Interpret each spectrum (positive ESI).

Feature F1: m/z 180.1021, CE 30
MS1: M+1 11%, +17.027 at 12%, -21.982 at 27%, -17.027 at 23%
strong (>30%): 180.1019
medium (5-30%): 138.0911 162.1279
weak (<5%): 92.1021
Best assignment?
Composition C10H14NO2+; not identified further. This scan alone may not settle the call. Retention time: 4.9 min.

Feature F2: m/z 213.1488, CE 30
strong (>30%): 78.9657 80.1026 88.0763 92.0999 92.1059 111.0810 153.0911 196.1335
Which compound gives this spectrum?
Tentative composition C12H21O3+. This scan alone may not settle the call. Much of the strong signal is not assigned to this ion. The spectrum may be mixed. Retention time: 4.9 min.

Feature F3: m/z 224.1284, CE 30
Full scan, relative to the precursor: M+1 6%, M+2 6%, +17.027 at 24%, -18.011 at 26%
strong (>30%): 50.0121 133.1438 145.8981 147.0569 188.1072 [C12H14NO+] 206.1185 [C12H16NO2+] 224.1281 [precursor]
Best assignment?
Tentative composition C12H18NO3+. Confidence 0.89. Retention time: 4.9 min.

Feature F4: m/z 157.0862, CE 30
strong (>30%): 97.0656 [C6H9O+]
medium (5-30%): 62.9826 69.0702 [C5H9+] 116.1439
Identity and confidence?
Tentative composition C8H13O3+. Confidence 0.89. The spectrum may be mixed. Retention time: 4.9 min.
Possible structures for C8H12O3 [M+H]+ (probability): 0.08 2-butyl-1,3-dioxole-2-carbaldehyde, CCCCC1(C=O)OC=CO1; 0.03 [(E)-5-oxohex-2-en-2-yl] acetate, CC(=O)CC=C(C)OC(C)=O; 0.89 not listed

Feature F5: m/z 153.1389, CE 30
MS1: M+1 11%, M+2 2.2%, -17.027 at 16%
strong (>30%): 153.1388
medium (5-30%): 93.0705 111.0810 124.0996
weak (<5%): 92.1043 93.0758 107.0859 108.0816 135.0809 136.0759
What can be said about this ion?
Tentative composition C9H17N2+. Retention time: 4.9 min.

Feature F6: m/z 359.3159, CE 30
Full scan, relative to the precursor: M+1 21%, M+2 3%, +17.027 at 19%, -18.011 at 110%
strong (>30%): 57.0709 [C4H9+] 71.0864 [C5H11+] 81.0706 [C6H9+] 83.0863 [C6H11+] 85.1019 [C6H13+] 91.0548 [C7H7+] 95.0863 [C7H11+] 97.1017 [C7H13+] 109.1018 [C8H13+] 341.3059 [C21H41O3+]
What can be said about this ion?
Probably MG 18:0, C21H42O4, as [M+H]+. Confidence 0.74. Retention time: 4.9 min.

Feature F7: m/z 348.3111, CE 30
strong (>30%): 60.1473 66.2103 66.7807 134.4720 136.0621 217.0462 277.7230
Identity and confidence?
Tentative composition C19H42NO4+. Another ion of the same compound would help confirm this. Much of the strong signal is not assigned to this ion. The spectrum may be mixed. Retention time: 4.9 min.

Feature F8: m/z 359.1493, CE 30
strong (>30%): 57.0708 [C4H9+] 71.0864 [C5H11+] 81.0705 [C6H9+] 85.1019 [C6H13+] 91.0550 [C7H7+] 95.0862 [C7H11+] 97.1019 [C7H13+] 109.1018 [C8H13+] 341.3062
medium (5-30%): 83.0866 [C6H11+]
Annotation?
Tentative composition C20H23O6+. Another ion of the same compound would help confirm this. Confidence 0.77. The spectrum may be mixed. Retention time: 4.9 min.

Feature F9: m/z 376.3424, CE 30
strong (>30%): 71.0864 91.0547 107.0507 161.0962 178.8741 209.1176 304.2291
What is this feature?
Composition C21H46NO4+; not identified further. This scan alone may not settle the call. The spectrum may be mixed. Retention time: 4.9 min.

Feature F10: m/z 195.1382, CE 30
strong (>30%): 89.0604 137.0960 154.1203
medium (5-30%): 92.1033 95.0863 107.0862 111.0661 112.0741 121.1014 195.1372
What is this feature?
Tentative composition C12H19O2+. Much of the strong signal is not assigned to this ion. The spectrum may be mixed. Retention time: 4.9 min.

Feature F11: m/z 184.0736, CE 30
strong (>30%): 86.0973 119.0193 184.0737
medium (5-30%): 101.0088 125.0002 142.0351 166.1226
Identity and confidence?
Composition C5H15NO4P+; not identified further. The spectrum may be mixed. Retention time: 5.0 min.

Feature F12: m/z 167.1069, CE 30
strong (>30%): 107.0861 [C8H11+] 149.0237
medium (5-30%): 79.0547 [C6H7+] 93.0705 [C7H9+] 99.0174 109.0650 [C7H9O+] 121.1017 [C9H13+] 125.0596 [C7H9O2+] 149.0963 [C10H13O+] 167.1070 [precursor]
Best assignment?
Composition C10H15O2+; not identified further. Confidence 1.00. The spectrum may be mixed. Retention time: 5.0 min.

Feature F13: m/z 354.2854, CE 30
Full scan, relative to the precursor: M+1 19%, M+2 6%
strong (>30%): 103.0760 [C5H11O2+]
medium (5-30%): 59.0501 [C3H7O+] 87.0448 [C4H7O2+] 92.1038
What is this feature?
Tentative composition C17H40NO6+. Class: Organooxygen compounds. This scan alone may not settle the call. Confidence 0.69. Retention time: 5.0 min.
Possible structures for C17H36O6 [M+NH4]+ (probability): 0.14 CCCCCCOCCOCCOCCOCCOCCOC; 0.86 not listed

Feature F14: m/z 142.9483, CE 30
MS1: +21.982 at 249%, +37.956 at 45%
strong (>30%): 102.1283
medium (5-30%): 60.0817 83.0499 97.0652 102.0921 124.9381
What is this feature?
Formula: undetermined. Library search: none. Retention time: 5.0 min.

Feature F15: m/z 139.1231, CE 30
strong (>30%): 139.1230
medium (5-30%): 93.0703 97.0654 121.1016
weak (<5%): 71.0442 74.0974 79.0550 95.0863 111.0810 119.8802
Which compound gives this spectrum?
Tentative composition C8H15N2+. The spectrum may be mixed. Retention time: 5.0 min.

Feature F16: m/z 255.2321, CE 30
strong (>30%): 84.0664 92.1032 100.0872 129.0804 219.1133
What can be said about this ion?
Tentative composition C16H31O2+. Much of the strong signal is not assigned to this ion. The spectrum may be mixed. Retention time: 5.0 min.

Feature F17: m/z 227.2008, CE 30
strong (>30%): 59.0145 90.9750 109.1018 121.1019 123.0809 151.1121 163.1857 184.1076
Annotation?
Tentative composition C14H27O2+. Much of the strong signal is not assigned to this ion. The spectrum may be mixed. Retention time: 5.0 min.

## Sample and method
Sample origin: Homo sapiens
Mass spectrometer: Thermo Q Exactive Orbitrap
Method: positive ion mode, C18 reversed phase
Strain: A375
Extract: methanol
Material: melanoma cells
Run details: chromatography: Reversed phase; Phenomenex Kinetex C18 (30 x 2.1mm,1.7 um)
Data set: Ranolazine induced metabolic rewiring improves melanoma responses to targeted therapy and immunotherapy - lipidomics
